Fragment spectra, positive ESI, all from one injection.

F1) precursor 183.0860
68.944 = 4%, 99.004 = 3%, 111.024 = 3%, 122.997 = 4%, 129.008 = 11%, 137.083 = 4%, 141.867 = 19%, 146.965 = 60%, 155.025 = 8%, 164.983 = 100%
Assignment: Reads as inorganic or metal-containing ion. (p = 0.80) The spectrum may be mixed. Retention 58.5 min. Collision energy 35.

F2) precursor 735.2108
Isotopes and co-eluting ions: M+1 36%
271.060 = 100% <C15H11O5+>, 487.315 = 6%, 519.183 = 44% <C24H32NaO11+>, 649.172 = 3%
Assignment: Ion formula probably C32H40NaO18+. (p = 0.65). Retention 58.7 min. Collision energy 35.

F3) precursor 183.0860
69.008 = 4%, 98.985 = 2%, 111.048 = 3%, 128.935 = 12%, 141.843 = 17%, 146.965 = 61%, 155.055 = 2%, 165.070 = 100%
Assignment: Ion formula probably C6H15O6+. This scan alone may not settle the call. Some main peaks are unassigned, so the spectrum may be mixed. Retention 58.9 min. Collision energy 35.

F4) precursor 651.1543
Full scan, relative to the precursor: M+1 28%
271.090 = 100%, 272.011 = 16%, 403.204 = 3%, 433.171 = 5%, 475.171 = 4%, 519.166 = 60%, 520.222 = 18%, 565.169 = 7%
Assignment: Ion formula C29H31O17+; adduct and structure open. This scan alone may not settle the call. Some main peaks are unassigned, so the spectrum may be mixed. Retention 59.2 min. Collision energy 35.

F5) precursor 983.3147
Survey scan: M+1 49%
313.157 = 4% <C21H22NaO+>, 331.060 = 4% <C20H11O5+>, 349.060 = 7%, 367.289 = 13%, 379.316 = 5%, 385.106 = 7%, 403.156 = 18%, 433.229 = 10% <C17H37O12+>, 519.135 = 100%, 543.574 = 7%, 548.862 = 6%, 571.340 = 7%, 615.425 = 6%, 633.473 = 4%, 653.190 = 4%, 655.444 = 4%, 717.483 = 4%, 735.378 = 37%, 759.940 = 4%, 783.243 = 6%, 821.906 = 5%, 830.997 = 9%, 837.550 = 4%, 851.827 = 6%, 854.521 = 6%, 897.605 = 9%, 900.639 = 7%, 906.412 = 4%, 921.342 = 7%, 938.602 = 8%, 939.779 = 6%, 947.477 = 14%, 950.492 = 5%, 952.113 = 7%, 964.831 = 16%, 965.530 = 13%
Assignment: Ion formula probably C46H56NaO22+. (p = 0.59). Retention 59.2 min. Collision energy 35.

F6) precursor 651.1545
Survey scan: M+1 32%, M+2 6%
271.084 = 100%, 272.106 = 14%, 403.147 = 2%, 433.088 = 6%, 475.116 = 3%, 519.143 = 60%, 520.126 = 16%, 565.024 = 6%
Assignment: Ion formula C29H31O17+; adduct and structure open. This scan alone may not settle the call. Some main peaks are unassigned, so the spectrum may be mixed. Retention 59.3 min. Collision energy 35.

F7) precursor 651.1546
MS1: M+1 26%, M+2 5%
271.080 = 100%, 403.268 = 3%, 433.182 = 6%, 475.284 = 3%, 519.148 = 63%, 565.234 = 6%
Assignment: Ion formula C29H31O17+; adduct and structure open. This scan alone may not settle the call. Retention 59.3 min. Collision energy 35.

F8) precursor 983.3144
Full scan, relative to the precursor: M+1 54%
307.236 = 2%, 313.223 = 4%, 349.176 = 13%, 367.031 = 14%, 385.423 = 7%, 391.184 = 3%, 433.105 = 2%, 475.159 = 4%, 501.280 = 5% <C36H37O2+>, 519.171 = 100%, 521.142 = 8%, 543.303 = 5%, 553.331 = 7%, 561.286 = 4% <C34H41O7+>, 571.420 = 5%, 589.450 = 5%, 615.198 = 3%, 633.146 = 9%, 653.107 = 3%, 656.508 = 3%, 717.258 = 5%, 735.163 = 52% <C29H35O22+>, 757.650 = 4%, 759.407 = 3%, 783.229 = 3%, 796.874 = 3%, 818.975 = 9%, 848.943 = 3%, 870.612 = 3%, 888.427 = 3%, 896.568 = 3%, 938.224 = 4%, 946.764 = 8%, 947.475 = 5%, 964.637 = 24%, 965.360 = 13%
Assignment: Ion formula probably C46H56NaO22+. (p = 0.54). Retention 59.3 min. Collision energy 35.

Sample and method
Listed for the study as a whole: Petroselinum crispum, blank sample
MS platform: LTQ-FT (Thermo Fisher Scientific)
This injection: cultivar: Paramount; tissue: shoot; organism: Petroselinum crispum; treatment: cultivation shelf grown
Data set: LC-MS analysis of parsley
